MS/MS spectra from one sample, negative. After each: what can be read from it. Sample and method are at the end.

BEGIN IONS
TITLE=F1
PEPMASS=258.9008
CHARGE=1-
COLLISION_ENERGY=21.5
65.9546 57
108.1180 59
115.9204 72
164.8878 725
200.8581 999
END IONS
Reads as inorganic or metal-containing ion. (p = 0.65). tR 38.1 min.

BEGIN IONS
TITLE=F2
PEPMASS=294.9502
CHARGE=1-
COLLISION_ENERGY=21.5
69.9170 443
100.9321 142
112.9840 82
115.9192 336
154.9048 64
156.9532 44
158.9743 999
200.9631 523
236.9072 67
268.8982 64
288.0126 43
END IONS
Reads as inorganic or metal-containing ion. (p = 0.80). tR 38.3 min.

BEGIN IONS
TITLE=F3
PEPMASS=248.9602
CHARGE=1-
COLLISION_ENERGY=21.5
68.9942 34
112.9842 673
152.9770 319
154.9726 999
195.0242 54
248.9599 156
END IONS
Reads as inorganic or metal-containing ion. (p = 0.80). tR 38.3 min.

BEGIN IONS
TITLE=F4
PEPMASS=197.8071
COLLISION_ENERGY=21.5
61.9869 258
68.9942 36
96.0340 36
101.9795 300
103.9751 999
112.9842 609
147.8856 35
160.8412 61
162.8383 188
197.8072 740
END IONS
Reads as inorganic or metal-containing ion. (p = 0.80) The spectrum may be mixed. tR 38.3 min.

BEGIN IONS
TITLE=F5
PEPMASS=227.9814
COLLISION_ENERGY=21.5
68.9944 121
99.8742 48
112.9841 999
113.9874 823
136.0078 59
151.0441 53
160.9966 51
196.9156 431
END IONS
Reads as inorganic or metal-containing ion. (p = 0.80). tR 38.3 min.

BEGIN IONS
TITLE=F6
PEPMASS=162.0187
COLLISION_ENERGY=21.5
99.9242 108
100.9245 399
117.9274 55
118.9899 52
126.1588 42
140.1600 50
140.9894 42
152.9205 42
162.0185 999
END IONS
Reads as inorganic or metal-containing ion. (p = 0.80). tR 38.3 min.

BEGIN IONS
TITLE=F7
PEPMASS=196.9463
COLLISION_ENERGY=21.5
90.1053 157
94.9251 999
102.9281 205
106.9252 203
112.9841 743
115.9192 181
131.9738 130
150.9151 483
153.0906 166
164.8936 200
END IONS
Reads as inorganic or metal-containing ion. (p = 0.80). tR 38.4 min.

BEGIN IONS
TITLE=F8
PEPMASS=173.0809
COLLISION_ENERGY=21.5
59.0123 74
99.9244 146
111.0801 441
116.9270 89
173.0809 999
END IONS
Reads as inorganic or metal-containing ion. A better scan would help confirm this. (p = 0.78). tR 38.8 min.

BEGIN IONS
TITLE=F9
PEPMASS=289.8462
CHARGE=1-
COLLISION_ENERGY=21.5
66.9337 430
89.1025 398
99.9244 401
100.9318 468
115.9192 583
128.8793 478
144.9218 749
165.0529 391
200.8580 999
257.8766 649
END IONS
Reads as inorganic or metal-containing ion. (p = 0.65). tR 38.9 min.

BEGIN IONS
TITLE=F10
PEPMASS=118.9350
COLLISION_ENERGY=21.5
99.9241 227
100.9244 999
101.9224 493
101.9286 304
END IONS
Reads as inorganic or metal-containing ion. A better scan would help confirm this. (p = 0.78) The spectrum may be mixed. tR 39.2 min.

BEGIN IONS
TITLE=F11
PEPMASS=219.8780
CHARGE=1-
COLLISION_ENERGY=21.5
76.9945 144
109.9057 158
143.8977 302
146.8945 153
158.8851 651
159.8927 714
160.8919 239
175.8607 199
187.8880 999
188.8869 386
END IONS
Reads as inorganic or metal-containing ion. (p = 0.80). tR 39.7 min.

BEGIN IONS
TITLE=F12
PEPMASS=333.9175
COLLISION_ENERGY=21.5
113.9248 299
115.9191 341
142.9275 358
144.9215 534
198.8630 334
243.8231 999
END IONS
Reads as inorganic or metal-containing ion. (p = 0.80). tR 40.5 min.

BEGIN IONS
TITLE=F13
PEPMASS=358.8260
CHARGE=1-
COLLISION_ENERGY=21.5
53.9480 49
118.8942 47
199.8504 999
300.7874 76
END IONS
Reads as inorganic or metal-containing ion. (p = 0.65). tR 40.5 min.

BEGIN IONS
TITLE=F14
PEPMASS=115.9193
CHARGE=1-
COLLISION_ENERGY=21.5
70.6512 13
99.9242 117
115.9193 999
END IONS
Reads as inorganic or metal-containing ion. A better scan would help confirm this. (p = 0.78). tR 40.5 min.

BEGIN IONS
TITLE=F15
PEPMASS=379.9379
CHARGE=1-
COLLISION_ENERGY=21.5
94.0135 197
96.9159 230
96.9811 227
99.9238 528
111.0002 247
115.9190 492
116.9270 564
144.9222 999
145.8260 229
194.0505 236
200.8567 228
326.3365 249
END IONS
Reads as inorganic or metal-containing ion. (p = 0.80). tR 40.6 min.

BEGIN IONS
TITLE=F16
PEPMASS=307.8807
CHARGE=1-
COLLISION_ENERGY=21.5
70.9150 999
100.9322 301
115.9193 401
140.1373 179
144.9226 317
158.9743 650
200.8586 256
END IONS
Reads as inorganic or metal-containing ion. (p = 0.80). tR 40.6 min.

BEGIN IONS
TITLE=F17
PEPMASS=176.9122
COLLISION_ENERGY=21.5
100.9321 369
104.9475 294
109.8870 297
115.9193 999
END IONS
Reads as inorganic or metal-containing ion. (p = 0.65). tR 40.6 min.

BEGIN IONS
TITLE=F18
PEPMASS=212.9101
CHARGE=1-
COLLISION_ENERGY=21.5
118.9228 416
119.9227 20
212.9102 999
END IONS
Reads as inorganic or metal-containing ion. (p = 0.80). tR 40.7 min.

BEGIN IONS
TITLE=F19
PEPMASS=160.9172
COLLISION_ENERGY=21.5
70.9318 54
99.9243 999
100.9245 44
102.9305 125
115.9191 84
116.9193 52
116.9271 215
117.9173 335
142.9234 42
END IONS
Reads as inorganic or metal-containing ion. (p = 0.80) The spectrum may be mixed. tR 40.7 min.

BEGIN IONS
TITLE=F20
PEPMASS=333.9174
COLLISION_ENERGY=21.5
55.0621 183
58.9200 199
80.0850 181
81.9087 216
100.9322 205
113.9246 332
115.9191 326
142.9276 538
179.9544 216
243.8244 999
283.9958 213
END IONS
Reads as inorganic or metal-containing ion. (p = 0.65). tR 40.8 min.

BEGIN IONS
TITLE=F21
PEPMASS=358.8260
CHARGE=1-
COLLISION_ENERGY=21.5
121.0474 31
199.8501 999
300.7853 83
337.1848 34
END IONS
Reads as inorganic or metal-containing ion. (p = 0.65). tR 40.8 min.

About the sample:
Species: Solanum lycopersicum
Mass spectrometer: Thermo Q Exactive Plus Orbitrap
Study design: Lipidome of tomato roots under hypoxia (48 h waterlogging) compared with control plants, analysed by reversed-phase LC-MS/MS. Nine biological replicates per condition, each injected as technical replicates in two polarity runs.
Treatment: control (no waterlogging)
Strain: Moneymaker
Extract: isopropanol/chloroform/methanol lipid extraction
Method: C30 reversed phase, negative mode
Material: roots
Study: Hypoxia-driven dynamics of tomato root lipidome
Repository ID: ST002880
